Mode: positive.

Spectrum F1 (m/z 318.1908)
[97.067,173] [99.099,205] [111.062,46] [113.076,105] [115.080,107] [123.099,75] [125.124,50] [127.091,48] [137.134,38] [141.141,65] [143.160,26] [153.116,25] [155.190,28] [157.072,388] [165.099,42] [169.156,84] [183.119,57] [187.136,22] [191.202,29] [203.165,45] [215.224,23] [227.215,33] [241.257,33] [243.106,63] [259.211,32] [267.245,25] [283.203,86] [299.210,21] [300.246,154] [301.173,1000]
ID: Composition C15H28NO6+; not identified further. This scan alone may not settle the call. Much of the strong signal is not assigned to this ion. Retention time: 13.7 min.

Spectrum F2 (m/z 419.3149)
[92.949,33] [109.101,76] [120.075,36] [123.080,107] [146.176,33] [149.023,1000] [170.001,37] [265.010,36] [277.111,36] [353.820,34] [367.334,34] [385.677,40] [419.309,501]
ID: Tentative formulas, best first: C26H43O4+ (score 0.68, explains 49%). Top candidate: [M+H]+ of C26H42O4. If C26H43O4+: peaks explained: 149.023 C8H5O3+, 123.080 C8H11O+, 109.101 C8H13+. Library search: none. Retention time: 13.7 min.

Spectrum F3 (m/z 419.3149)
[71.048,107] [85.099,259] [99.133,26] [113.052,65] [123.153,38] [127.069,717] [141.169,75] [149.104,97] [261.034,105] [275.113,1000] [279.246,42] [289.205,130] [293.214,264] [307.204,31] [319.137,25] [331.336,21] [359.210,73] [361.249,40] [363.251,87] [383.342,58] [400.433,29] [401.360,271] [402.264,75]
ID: Composition C26H43O4+; not identified further. This scan alone may not settle the call. Much of the strong signal is not assigned to this ion. Retention time: 13.7 min.

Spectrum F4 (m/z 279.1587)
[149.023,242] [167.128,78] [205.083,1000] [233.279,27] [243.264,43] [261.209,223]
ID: Tentative composition C16H23O4+. Much of the strong signal is not assigned to this ion. Retention time: 13.8 min.

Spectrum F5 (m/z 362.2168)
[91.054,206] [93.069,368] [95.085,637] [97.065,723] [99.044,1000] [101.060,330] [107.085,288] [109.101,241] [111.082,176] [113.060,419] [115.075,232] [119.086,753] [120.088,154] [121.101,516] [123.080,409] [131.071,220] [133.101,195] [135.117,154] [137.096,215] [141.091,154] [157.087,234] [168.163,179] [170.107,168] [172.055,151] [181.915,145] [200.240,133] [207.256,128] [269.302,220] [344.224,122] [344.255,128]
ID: Tentative composition C17H32NO7+. Estimated probability 0.59. Retention time: 13.8 min.
Annotated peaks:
  157.087: C8H13O3+
  141.091: C8H13O2+
  137.096: C9H13O+
  135.117: C10H15+
  133.101: C10H13+
  131.071: C6H11O3+
  123.080: C8H11O+
  121.101: C9H13+
  119.086: C9H11+
  115.075: C6H11O2+
  113.060: C6H9O2+
  109.101: C8H13+
  107.085: C8H11+
  101.060: C5H9O2+
  99.044: C5H7O2+
  97.065: C6H9O+
  95.085: C7H11+
  93.069: C7H9+
  91.054: C7H7+

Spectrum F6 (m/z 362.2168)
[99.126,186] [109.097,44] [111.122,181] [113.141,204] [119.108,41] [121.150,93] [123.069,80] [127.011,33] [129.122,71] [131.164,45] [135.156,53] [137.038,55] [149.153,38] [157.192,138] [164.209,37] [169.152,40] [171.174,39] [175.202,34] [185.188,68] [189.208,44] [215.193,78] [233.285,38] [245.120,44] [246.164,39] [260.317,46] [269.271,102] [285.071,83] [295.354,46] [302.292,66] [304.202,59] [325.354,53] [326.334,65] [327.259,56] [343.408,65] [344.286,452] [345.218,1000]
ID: Composition C17H32NO7+; not identified further. This scan alone may not settle the call. Much of the strong signal is not assigned to this ion. Retention time: 13.8 min.

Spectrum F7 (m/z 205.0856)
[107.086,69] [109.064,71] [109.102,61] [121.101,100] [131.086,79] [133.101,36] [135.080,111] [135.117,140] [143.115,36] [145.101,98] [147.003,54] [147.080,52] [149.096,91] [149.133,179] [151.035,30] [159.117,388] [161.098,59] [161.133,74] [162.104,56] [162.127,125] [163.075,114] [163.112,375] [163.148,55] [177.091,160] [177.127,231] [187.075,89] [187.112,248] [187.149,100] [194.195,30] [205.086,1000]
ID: Tentative composition C12H13O3+. This scan alone may not settle the call. Retention time: 13.9 min.

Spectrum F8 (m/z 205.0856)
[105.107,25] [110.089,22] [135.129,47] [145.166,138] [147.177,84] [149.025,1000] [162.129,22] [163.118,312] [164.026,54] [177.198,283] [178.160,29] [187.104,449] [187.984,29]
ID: Tentative composition C12H13O3+. This scan alone may not settle the call. Much of the strong signal is not assigned to this ion. Retention time: 13.9 min.

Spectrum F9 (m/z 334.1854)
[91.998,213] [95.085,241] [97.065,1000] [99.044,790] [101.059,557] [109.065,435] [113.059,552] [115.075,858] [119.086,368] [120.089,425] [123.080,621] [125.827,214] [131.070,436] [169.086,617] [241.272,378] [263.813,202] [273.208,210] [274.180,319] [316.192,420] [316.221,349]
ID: Tentative composition C15H28NO7+. The call may need more than this one scan. Estimated probability 0.82. Retention time: 13.9 min.
Annotated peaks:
  169.086: C9H13O3+ (loss of C6H15NO4)
  131.070: C6H11O3+
  123.080: C8H11O+
  119.086: C9H11+
  115.075: C6H11O2+
  113.059: C6H9O2+
  109.065: C7H9O+
  101.059: C5H9O2+
  99.044: C5H7O2+
  97.065: C6H9O+
  95.085: C7H11+

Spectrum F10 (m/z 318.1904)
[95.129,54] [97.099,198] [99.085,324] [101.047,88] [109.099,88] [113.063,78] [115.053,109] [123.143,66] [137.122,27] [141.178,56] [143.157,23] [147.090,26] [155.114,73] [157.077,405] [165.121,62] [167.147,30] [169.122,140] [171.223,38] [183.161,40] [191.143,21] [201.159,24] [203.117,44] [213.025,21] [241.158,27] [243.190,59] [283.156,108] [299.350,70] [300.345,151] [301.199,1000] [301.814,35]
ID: Composition C15H28NO6+; not identified further. This scan alone may not settle the call. Much of the strong signal is not assigned to this ion. Retention time: 14.0 min.

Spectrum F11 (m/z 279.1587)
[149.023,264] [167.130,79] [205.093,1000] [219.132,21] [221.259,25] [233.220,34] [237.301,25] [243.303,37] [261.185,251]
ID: Composition C16H23O4+; not identified further. This scan alone may not settle the call. Much of the strong signal is not assigned to this ion. Retention time: 14.0 min.

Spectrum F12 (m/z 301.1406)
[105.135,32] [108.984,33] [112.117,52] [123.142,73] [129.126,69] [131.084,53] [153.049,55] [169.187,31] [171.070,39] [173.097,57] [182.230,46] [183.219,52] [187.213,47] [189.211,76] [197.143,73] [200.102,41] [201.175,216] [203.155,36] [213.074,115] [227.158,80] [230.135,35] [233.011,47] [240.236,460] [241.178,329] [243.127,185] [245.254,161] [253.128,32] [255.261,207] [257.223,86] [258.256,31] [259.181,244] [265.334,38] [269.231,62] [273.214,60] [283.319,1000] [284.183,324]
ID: Tentative composition C16H22NaO4+. This scan alone may not settle the call. Much of the strong signal is not assigned to this ion. Retention time: 14.0 min.

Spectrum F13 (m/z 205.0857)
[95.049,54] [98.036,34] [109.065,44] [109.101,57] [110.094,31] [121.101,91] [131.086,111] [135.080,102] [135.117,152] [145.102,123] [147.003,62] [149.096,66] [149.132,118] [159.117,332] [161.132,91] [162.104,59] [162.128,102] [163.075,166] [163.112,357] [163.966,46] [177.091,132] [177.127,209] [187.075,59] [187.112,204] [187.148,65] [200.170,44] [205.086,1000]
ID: Tentative composition C12H13O3+. This scan alone may not settle the call. Retention time: 14.1 min.

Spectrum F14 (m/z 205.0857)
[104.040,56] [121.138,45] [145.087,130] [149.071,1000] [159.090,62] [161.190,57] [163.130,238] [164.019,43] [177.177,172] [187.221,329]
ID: Tentative composition C12H13O3+. This scan alone may not settle the call. Much of the strong signal is not assigned to this ion. Retention time: 14.1 min.

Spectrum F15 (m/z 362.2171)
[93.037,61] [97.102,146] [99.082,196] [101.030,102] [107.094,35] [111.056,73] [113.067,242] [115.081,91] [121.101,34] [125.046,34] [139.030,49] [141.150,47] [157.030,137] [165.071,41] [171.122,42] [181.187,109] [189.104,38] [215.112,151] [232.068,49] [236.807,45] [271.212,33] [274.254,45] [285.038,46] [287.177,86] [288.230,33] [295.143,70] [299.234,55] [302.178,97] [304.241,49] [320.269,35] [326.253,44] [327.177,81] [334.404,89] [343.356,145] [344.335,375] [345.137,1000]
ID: Composition C17H32NO7+; not identified further. This scan alone may not settle the call. Much of the strong signal is not assigned to this ion. Retention time: 14.1 min.

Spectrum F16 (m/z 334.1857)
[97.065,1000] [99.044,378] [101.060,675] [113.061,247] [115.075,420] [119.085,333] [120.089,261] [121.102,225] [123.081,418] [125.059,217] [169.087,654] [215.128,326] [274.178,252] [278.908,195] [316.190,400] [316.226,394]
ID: Tentative composition C15H28NO7+. The call may need more than this one scan. Estimated probability 0.67. Retention time: 14.1 min.
Annotated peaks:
  215.128: C11H19O4+ (loss of C4H9NO3)
  169.087: C9H13O3+ (loss of C6H15NO4)
  125.059: C7H9O2+
  123.081: C8H11O+
  121.102: C9H13+
  119.085: C9H11+
  115.075: C6H11O2+
  113.061: C6H9O2+
  101.060: C5H9O2+
  99.044: C5H7O2+
  97.065: C6H9O+

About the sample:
Organism or sample type: Homo sapiens
Instrument: LTQ Orbitrap Velos
Method: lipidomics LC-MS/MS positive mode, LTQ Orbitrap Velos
Material: hepatocarcinoma cell line cells
Treatment: Ebola virus infection
Extract: chloroform/methanol lipid phase (MPLEx)
Time: 72 h
Project: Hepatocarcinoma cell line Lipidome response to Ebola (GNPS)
